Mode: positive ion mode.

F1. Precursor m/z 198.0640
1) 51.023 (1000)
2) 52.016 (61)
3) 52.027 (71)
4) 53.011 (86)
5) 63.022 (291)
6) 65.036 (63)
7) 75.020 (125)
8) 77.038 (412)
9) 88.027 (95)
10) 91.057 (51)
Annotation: Tentative formulas, best first: C11H8N3O+, score 0.08. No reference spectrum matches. Retention time: 1.3 min.

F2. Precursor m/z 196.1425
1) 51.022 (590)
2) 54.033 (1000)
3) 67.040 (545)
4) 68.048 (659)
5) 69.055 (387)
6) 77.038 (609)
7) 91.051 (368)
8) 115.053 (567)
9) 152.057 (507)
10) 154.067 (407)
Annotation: Low-mass fragments fit 54.033 C3H4N+. No confident formula. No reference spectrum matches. Retention time: 1.3 min.

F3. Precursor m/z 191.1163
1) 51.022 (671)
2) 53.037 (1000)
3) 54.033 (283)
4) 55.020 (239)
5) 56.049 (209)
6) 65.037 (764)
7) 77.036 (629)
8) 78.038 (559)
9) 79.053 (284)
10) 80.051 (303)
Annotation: Tentative composition C11H15N2O+. This ion alone may not settle the call. Retention time: 1.4 min.
Fragment ions: 79.053 C6H7+ | 65.037 C5H5+ | 56.049 C3H6N+ | 54.033 C3H4N+ | 53.037 C4H5+ | 51.022 C4H3+

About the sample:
Sample origin: Antarctic bacteria
Acquired on: Agilent QTOF
Dataset: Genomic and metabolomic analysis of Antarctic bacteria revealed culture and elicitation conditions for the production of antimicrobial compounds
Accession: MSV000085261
